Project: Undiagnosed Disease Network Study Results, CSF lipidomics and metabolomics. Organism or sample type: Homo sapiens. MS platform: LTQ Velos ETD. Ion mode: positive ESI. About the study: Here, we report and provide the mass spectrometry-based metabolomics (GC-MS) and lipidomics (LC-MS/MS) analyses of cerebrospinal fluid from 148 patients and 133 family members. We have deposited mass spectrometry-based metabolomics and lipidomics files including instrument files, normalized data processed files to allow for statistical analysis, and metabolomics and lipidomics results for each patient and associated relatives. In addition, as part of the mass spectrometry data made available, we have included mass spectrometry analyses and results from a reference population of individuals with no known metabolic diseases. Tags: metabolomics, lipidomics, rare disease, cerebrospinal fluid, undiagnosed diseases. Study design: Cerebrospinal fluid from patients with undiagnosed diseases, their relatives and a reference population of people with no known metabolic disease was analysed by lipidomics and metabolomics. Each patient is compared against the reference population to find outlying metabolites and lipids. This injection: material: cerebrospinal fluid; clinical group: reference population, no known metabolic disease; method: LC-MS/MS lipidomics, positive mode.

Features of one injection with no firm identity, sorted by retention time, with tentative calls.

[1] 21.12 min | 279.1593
149.0239 <100>[C8H5O3+] 279.1574 <8>[precursor]
Assignment: C16H23O4+; most likely C16H22O4 as [M+H]+. No structure assigned. This scan alone may not settle the call.
Candidates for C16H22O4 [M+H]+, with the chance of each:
- 47% Dibutyl phthalate, CCCCOC(=O)c1ccccc1C(=O)OCCCC
- 5% Diisobutyl phthalate, CC(C)COC(=O)c1ccccc1C(=O)OCC(C)C
- 4% Octyl hydrogen phthalate, CCCCCCCCOC(=O)c1ccccc1C(=O)O
- 44% other

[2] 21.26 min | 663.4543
552.3227 <13> 607.6415 <23> 608.3990 <100>[C38H57O4P+•]
647.5374 <4>
Assignment: [M+H]+ of C42H63O4P, probably Tris(2,4-di-tert-butylphenyl)phosphate, CC(C)(C)c1ccc(OP(=O)(Oc2ccc(C(C)(C)C)cc2C(C)(C)C)Oc2ccc(C(C)(C)C)cc2C(C)(C)C)c(C(C)(C)C)c1. Class: Organic phosphoric acids and derivatives. This scan alone may not settle the call.
Candidates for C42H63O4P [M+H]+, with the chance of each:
- 78% Tris(2,4-di-tert-butylphenyl)phosphate, CC(C)(C)c1ccc(OP(=O)(Oc2ccc(C(C)(C)C)cc2C(C)(C)C)Oc2ccc(C(C)(C)C)cc2C(C)(C)C)c(C(C)(C)C)c1
- 22% other

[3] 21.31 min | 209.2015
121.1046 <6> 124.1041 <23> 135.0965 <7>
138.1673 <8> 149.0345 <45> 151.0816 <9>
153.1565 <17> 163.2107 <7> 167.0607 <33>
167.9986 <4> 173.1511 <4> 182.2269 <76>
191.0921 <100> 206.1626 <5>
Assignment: The ion is C13H25N2+. This scan alone may not settle the call.

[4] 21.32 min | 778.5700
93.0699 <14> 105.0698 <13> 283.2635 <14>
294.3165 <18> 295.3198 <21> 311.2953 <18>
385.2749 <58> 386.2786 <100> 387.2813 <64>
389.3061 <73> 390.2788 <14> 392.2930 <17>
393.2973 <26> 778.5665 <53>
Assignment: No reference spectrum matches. Formula: undetermined. Low-mass fragments fit 105.0698 C8H9+, 93.0699 C7H9+.

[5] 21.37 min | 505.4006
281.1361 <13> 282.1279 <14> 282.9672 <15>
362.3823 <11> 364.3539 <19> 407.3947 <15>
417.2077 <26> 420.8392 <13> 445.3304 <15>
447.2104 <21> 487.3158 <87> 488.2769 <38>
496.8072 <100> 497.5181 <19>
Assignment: Ion formula probably C30H53N2O4+. This scan alone may not settle the call.

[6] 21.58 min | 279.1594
149.0238 <100>[C8H5O3+] 279.1563 <10>
Assignment: [M+H]+ of C16H22O4; a weak lead is Dibutyl phthalate, CCCCOC(=O)c1ccccc1C(=O)OCCCC or something close to it.
Candidates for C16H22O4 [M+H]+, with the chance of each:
- 52% Dibutyl phthalate, CCCCOC(=O)c1ccccc1C(=O)OCCCC
- 6% Diisobutyl phthalate, CC(C)COC(=O)c1ccccc1C(=O)OCC(C)C
- 4% MEHP, CCCCC(CC)COC(=O)c1ccccc1C(=O)O
- 4% Octyl hydrogen phthalate, CCCCCCCCOC(=O)c1ccccc1C(=O)O
- 34% other

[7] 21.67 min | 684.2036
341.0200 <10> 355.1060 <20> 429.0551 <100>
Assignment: Likely siloxane background ion. This scan alone may not settle the call.

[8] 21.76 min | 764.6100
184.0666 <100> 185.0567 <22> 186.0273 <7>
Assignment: Ion formula probably C42H85NO8P+. The selected precursor is its M+2 isotope peak.

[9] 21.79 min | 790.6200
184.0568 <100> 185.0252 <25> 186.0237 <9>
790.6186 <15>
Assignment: Ion formula probably C47H84NO8+. This scan alone may not settle the call.

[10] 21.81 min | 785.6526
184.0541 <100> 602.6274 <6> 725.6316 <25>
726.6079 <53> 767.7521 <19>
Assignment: Ion formula probably C45H90N2O6P+. Some main peaks are unassigned, so the spectrum may be mixed.

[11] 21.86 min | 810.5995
146.9822 <100>[C2H5NaO4P+] 467.2548 <7>[C23H41NaO6P+] 605.5523 <53>[C39H73O4+]
627.5345 <75> 628.5391 <6> 751.5278 <20>[C41H77NaO8P+]
810.6013 <7>[precursor]
Assignment: The ion is C44H86NNaO8P+. This scan alone may not settle the call.

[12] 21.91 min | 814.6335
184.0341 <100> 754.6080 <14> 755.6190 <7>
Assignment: Ion formula probably C46H89NO8P+.

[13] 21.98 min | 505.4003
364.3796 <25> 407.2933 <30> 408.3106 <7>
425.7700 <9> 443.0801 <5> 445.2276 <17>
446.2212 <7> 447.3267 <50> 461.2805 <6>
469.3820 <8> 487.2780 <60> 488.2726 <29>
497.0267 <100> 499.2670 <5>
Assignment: Ion formula probably C30H53N2O4+. This scan alone may not settle the call.

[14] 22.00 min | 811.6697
184.0881 <100>[C13H12O+•] 751.6065 <13> 752.5900 <24>
793.7025 <20>
Assignment: Likely the lipid SM 42:3;O2 (C47H91N2O6P, [M+H]+). This scan alone may not settle the call.

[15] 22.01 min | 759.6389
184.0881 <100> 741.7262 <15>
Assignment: Tentatively the lipid PE-Cer 41:1;O2 (C43H87N2O6P, [M+H]+). This scan alone may not settle the call.
